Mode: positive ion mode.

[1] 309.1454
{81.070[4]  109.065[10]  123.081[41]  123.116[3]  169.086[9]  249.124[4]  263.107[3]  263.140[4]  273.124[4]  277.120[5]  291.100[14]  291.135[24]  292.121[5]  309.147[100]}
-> Precursor loses H2O to 291.135, CH4O to 277.120, CH2O2 to 263.140, C2H4O2 to 249.124. Low-mass fragments fit 123.116 C9H15+, 109.065 C7H9O+, 81.070 C6H9+. Formula: undetermined. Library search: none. Eluted at 2.3 min.

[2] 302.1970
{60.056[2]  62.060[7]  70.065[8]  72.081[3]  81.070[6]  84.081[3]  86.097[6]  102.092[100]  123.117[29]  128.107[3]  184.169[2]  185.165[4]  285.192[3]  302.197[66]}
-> [M+H]+ of C15H27NO5; best candidate, uncertain: CC1(C)CC(OC(=O)CCC(=O)O)CC(C)(C)N1CCO. Confidence 0.63. Eluted at 2.1 min.
Fragment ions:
m/z 62.060 C2H8NO+
m/z 70.065 C4H8N+
m/z 81.070 C6H9+
m/z 86.097 C5H12N+
m/z 102.092 C5H12NO+
m/z 123.117 C9H15+
m/z 302.197 C15H28NO5+ precursor
Candidates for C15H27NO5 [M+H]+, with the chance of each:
63% CC1(C)CC(OC(=O)CCC(=O)O)CC(C)(C)N1CCO
5% CC1(C)CC(O)CC(C)(C)N1CCOC(=O)CCC(=O)O
4% CCON1C(C)(C)CC(OC(=O)CCC(=O)O)CC1(C)C
3% CC(O)N1C(C)(C)CC(OC(=O)CCC(=O)O)CC1(C)C
25% other

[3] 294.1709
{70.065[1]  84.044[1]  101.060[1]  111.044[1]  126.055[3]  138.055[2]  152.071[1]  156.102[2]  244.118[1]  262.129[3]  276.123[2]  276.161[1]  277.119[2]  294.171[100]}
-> Ion formula probably C16H24NO4+. Confidence 0.57. Eluted at 2.1 min.
Fragment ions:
m/z 70.065 C4H8N+
m/z 84.044 C4H6NO+
m/z 101.060 C5H9O2+
m/z 111.044 C6H7O2+
m/z 126.055 C6H8NO2+
m/z 138.055 C7H8NO2+
m/z 152.071 C8H10NO2+
m/z 156.102 C8H14NO2+
m/z 294.171 C16H24NO4+ precursor

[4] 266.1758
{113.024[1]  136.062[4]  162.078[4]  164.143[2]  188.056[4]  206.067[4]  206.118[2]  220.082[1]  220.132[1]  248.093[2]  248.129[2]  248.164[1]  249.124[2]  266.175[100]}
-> Ion formula probably C15H24NO3+. A better scan would help confirm this. Eluted at 2.1 min.

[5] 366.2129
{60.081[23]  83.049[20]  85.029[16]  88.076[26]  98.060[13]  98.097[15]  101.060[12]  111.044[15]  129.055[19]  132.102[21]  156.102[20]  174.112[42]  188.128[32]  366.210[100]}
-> Candidate ion formulas, none certain: C16H32NO8+ (score 0.87, explains 96%). Assuming C16H32NO8+: assigned ions: 188.128 C9H18NO3+, 174.112 C8H16NO3+, 156.102 C8H14NO2+, 129.055 C6H9O3+, 111.044 C6H7O2+, 101.060 C5H9O2+, 85.029 C4H5O2+, 83.049 C5H7O+. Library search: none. Eluted at 1.9 min.

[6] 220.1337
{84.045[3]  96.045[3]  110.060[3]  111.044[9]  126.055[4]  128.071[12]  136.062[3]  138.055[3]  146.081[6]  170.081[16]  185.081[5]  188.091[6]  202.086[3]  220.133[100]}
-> C13H18NO2+; most likely C13H17NO2 as [M+H]+. No structure assigned. Confidence 0.77. Eluted at 2.2 min.
Fragment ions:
m/z 84.045 C4H6NO+
m/z 96.045 C5H6NO+
m/z 110.060 C6H8NO+
m/z 111.044 C6H7O2+
m/z 126.055 C6H8NO2+
m/z 128.071 C6H10NO2+
m/z 138.055 C7H8NO2+
m/z 220.133 C13H18NO2+ precursor

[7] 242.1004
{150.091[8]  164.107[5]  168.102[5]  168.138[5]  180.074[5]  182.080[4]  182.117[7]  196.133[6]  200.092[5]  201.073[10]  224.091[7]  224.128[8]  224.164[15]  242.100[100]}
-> Composition C9H17NNaO5+; not identified further. Another ion of the same compound would help confirm this. Eluted at 2.0 min.

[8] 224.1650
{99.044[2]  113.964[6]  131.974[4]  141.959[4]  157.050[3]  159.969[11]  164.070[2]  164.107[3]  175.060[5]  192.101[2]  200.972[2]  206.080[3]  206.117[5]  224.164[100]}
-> Ion formula probably C13H22NO2+. Another ion of the same compound would help confirm this. Eluted at 2.0 min.

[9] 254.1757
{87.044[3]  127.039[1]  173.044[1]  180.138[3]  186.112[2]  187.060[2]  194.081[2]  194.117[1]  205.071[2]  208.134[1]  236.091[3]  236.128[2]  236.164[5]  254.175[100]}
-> Ion formula probably C14H24NO3+. A better scan would help confirm this. Confidence 0.80. Eluted at 2.1 min.
Fragment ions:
m/z 87.044 C4H7O2+
m/z 127.039 C6H7O3+
m/z 180.138 C11H18NO+
m/z 186.112 C9H16NO3+
m/z 194.117 C11H16NO2+
m/z 208.134 C12H18NO2+
m/z 236.164 C14H22NO2+
m/z 254.175 C14H24NO3+ precursor

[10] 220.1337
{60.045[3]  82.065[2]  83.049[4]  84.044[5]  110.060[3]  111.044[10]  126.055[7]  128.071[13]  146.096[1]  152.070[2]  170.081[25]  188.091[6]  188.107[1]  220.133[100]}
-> C13H18NO2+; most likely C13H17NO2 as [M+H]+. No structure assigned. Confidence 0.79. Eluted at 2.1 min.
Fragment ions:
m/z 60.045 C2H6NO+
m/z 82.065 C5H8N+
m/z 83.049 C5H7O+
m/z 84.044 C4H6NO+
m/z 110.060 C6H8NO+
m/z 111.044 C6H7O2+
m/z 126.055 C6H8NO2+
m/z 128.071 C6H10NO2+
m/z 146.096 C10H12N+
m/z 152.070 C8H10NO2+
m/z 188.107 C12H14NO+
m/z 220.133 C13H18NO2+ precursor

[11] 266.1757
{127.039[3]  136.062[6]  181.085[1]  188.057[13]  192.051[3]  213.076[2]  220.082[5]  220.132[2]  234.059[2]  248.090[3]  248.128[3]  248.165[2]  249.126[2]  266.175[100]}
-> Ion formula probably C15H24NO3+. A better scan would help confirm this. Eluted at 2.0 min.

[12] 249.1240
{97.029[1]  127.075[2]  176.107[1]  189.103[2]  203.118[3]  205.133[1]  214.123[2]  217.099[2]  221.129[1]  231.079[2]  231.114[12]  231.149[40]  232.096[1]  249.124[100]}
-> Composition C13H17N2O3+; not identified further. Eluted at 2.3 min.

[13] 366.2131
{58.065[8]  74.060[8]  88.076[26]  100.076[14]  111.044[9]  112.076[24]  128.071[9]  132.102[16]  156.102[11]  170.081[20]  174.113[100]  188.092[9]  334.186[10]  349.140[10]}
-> Tentatively COC1C(C)OC(OC2C(C)OC(O)C(O)C2N(C)C)C(OC)C1O or a related isomer (C16H31NO8, [M+H]+). Class: Organooxygen compounds. Confidence 0.50. Eluted at 2.3 min.
Fragment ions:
m/z 58.065 C3H8N+
m/z 74.060 C3H8NO+
m/z 88.076 C4H10NO+
m/z 100.076 C5H10NO+
m/z 111.044 C6H7O2+
m/z 112.076 C6H10NO+
m/z 128.071 C6H10NO2+
m/z 132.102 C6H14NO2+
m/z 156.102 C8H14NO2+
m/z 170.081 C8H12NO3+
m/z 174.113 C8H16NO3+
m/z 188.092 C8H14NO4+
m/z 334.186 C15H28NO7+

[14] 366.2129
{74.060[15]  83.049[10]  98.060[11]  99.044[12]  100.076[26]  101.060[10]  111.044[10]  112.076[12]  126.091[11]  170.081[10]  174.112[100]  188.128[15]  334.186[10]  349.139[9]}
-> C16H32NO8+; most likely C16H31NO8 as [M+H]+. No structure assigned. Class: Organooxygen compounds. Confidence 0.88. Eluted at 2.2 min.
Fragment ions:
m/z 74.060 C3H8NO+
m/z 83.049 C5H7O+
m/z 98.060 C5H8NO+
m/z 99.044 C5H7O2+
m/z 100.076 C5H10NO+
m/z 101.060 C5H9O2+
m/z 111.044 C6H7O2+
m/z 112.076 C6H10NO+
m/z 126.091 C7H12NO+
m/z 170.081 C8H12NO3+
m/z 174.112 C8H16NO3+
m/z 188.128 C9H18NO3+
m/z 334.186 C15H28NO7+

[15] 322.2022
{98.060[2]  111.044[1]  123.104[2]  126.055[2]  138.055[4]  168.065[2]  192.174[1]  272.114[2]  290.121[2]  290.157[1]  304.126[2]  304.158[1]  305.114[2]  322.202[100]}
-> Composition C18H28NO4+; not identified further. A better scan would help confirm this. Confidence 0.96. Eluted at 2.2 min.
Fragment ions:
m/z 98.060 C5H8NO+
m/z 111.044 C6H7O2+
m/z 126.055 C6H8NO2+
m/z 138.055 C7H8NO2+
m/z 168.065 C8H10NO3+
m/z 192.174 C13H22N+
m/z 322.202 C18H28NO4+ precursor

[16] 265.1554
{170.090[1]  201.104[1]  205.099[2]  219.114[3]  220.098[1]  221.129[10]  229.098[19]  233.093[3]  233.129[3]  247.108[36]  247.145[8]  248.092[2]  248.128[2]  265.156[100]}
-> Ion formula probably C14H21N2O3+. A better scan would help confirm this. Eluted at 2.5 min.

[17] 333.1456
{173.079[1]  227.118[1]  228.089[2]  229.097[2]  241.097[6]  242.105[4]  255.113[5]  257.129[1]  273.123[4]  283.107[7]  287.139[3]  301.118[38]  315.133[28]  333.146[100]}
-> C17H21N2O5+; most likely C17H20N2O5 as [M+H]+. No structure assigned. Confidence 0.87. Eluted at 2.5 min.
Fragment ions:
m/z 229.097 C13H13N2O2+
m/z 241.097 C14H13N2O2+
m/z 242.105 C14H14N2O2+•
m/z 255.113 C15H15N2O2+
m/z 273.123 C15H17N2O3+
m/z 283.107 C16H15N2O3+
m/z 287.139 C16H19N2O3+
m/z 301.118 C16H17N2O4+
m/z 315.133 C17H19N2O4+
m/z 333.146 C17H21N2O5+ precursor

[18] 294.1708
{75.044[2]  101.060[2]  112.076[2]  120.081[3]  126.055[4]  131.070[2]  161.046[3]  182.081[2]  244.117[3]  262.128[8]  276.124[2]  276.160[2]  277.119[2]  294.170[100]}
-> Composition C16H24NO4+; not identified further. A better scan would help confirm this. Confidence 0.95. Eluted at 2.3 min.
Fragment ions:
m/z 75.044 C3H7O2+
m/z 101.060 C5H9O2+
m/z 112.076 C6H10NO+
m/z 120.081 C8H10N+
m/z 126.055 C6H8NO2+
m/z 131.070 C6H11O3+
m/z 182.081 C9H12NO3+
m/z 276.160 C16H22NO3+
m/z 294.170 C16H24NO4+ precursor

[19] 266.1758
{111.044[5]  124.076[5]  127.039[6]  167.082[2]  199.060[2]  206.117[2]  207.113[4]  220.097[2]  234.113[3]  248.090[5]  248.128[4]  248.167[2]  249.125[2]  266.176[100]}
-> C15H24NO3+; most likely C15H23NO3 as [M+H]+. No structure assigned. Eluted at 2.3 min.

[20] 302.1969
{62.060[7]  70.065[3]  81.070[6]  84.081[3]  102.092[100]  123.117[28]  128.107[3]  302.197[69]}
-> [M+H]+ of C15H27NO5; best candidate, uncertain: CC1(C)CC(OC(=O)CCC(=O)O)CC(C)(C)N1CCO. Confidence 0.65. Eluted at 2.0 min.
Fragment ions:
m/z 62.060 C2H8NO+
m/z 81.070 C6H9+
m/z 102.092 C5H12NO+
m/z 123.117 C9H15+
m/z 302.197 C15H28NO5+ precursor
Candidates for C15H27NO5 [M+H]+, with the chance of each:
65% CC1(C)CC(OC(=O)CCC(=O)O)CC(C)(C)N1CCO
5% CC1(C)CC(O)CC(C)(C)N1CCOC(=O)CCC(=O)O
4% CCON1C(C)(C)CC(OC(=O)CCC(=O)O)CC1(C)C
3% CC(O)N1C(C)(C)CC(OC(=O)CCC(=O)O)CC1(C)C
23% other

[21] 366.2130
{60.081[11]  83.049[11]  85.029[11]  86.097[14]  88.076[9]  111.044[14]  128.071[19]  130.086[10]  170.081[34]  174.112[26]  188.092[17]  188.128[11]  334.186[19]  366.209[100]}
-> Precursor loses CH4O to 334.186. Candidate ion formulas, none certain: C16H32NO8+ (score 0.87, explains 96%). Assuming C16H32NO8+: fragments: 334.186 C15H28NO7+, 188.128 C9H18NO3+, 188.092 C8H14NO4+, 174.112 C8H16NO3+, 170.081 C8H12NO3+, 111.044 C6H7O2+, 85.029 C4H5O2+, 83.049 C5H7O+. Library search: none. Eluted at 2.1 min.

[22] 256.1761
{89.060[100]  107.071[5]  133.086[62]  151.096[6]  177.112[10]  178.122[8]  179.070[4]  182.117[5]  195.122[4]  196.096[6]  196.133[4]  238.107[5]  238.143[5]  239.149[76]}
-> [M+NH4]+ of C10H22O6, probably pentaethylene glycol, OCCOCCOCCOCCOCCO. Confidence 0.89. Eluted at 2.5 min.
Fragment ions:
m/z 89.060 C4H9O2+ (piece *CCOCCO)
m/z 107.071 C4H11O3+ (piece *OCCOCCO)
m/z 133.086 C6H13O3+ (piece *CCOCCOCCO)
m/z 151.096 C6H15O4+ (piece *OCCOCCOCCO)
m/z 177.112 C8H17O4+ (piece *CCOCCOCCOCCO)
m/z 195.122 C8H19O5+ (piece *OCCOCCOCCOCCO)
m/z 239.149 C10H23O6+
Candidates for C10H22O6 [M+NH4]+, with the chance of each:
89% pentaethylene glycol, OCCOCCOCCOCCOCCO
11% other

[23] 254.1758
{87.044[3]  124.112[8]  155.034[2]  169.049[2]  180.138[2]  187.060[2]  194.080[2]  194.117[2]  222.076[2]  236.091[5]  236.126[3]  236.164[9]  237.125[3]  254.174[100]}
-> Composition C14H24NO3+; not identified further. Eluted at 2.3 min.

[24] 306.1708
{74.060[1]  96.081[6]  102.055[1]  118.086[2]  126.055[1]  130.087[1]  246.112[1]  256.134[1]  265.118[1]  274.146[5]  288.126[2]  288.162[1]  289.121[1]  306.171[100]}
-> Ion formula probably C17H24NO4+. Confidence 0.79. Eluted at 2.3 min.
Fragment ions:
m/z 74.060 C3H8NO+
m/z 96.081 C6H10N+
m/z 102.055 C4H8NO2+
m/z 118.086 C5H12NO2+
m/z 126.055 C6H8NO2+
m/z 130.087 C6H12NO2+
m/z 246.112 C14H16NO3+
m/z 256.134 C16H18NO2+
m/z 306.171 C17H24NO4+ precursor

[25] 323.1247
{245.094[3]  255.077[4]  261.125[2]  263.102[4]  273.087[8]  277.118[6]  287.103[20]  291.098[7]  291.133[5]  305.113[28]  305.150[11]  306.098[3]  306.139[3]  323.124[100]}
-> C15H19N2O6+; most likely C15H18N2O6 as [M+H]+. No structure assigned. Confidence 0.87. Eluted at 2.5 min.
Fragment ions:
m/z 255.077 C14H11N2O3+
m/z 263.102 C13H15N2O4+
m/z 273.087 C14H13N2O4+
m/z 277.118 C14H17N2O4+
m/z 287.103 C15H15N2O4+
m/z 291.098 C14H15N2O5+
m/z 305.113 C15H17N2O5+
m/z 306.098 C15H16NO6+
m/z 323.124 C15H19N2O6+ precursor

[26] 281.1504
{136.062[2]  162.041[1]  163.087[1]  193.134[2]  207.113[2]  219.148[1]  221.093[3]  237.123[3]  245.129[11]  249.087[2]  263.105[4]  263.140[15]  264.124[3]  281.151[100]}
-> Precursor loses NH3 to 264.124, H2O to 263.140, 2 H2O to 245.129. Formula: undetermined. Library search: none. Eluted at 2.1 min.

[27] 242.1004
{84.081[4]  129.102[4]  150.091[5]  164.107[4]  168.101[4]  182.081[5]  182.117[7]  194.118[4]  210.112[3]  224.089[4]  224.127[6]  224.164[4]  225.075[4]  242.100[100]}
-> Composition C9H17NNaO5+; not identified further. Another ion of the same compound would help confirm this. Eluted at 1.9 min.

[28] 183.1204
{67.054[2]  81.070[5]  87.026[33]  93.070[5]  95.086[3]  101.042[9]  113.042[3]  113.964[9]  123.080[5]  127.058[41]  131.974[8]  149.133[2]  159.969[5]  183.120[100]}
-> Ion formula probably C11H19S+. Confidence 0.76. Eluted at 2.3 min.
Fragment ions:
m/z 67.054 C5H7+
m/z 81.070 C6H9+
m/z 87.026 C4H7S+
m/z 93.070 C7H9+
m/z 95.086 C7H11+
m/z 101.042 C5H9S+
m/z 113.042 C6H9S+
m/z 127.058 C7H11S+
m/z 149.133 C11H17+
m/z 183.120 C11H19S+ precursor

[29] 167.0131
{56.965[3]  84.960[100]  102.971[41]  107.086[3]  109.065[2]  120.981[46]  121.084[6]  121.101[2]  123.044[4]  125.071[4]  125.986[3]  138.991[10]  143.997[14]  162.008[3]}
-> Reads as inorganic or metal-containing ion. Confidence 0.80. Eluted at 1.8 min.

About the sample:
Listed for the study as a whole: environmental samples, Synechococcus
Mass spectrometer: Q Exactive
Study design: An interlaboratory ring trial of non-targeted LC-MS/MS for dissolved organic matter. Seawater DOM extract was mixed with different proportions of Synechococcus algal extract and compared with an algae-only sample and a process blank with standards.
Material: marine DOM extract only
Method: positive mode, Q Exactive, MS2 DDA
Dataset: DOM LCMS Interlab Ring Trial - Lab 2
Tags: Interlab DOM LCMS ring trial
MassIVE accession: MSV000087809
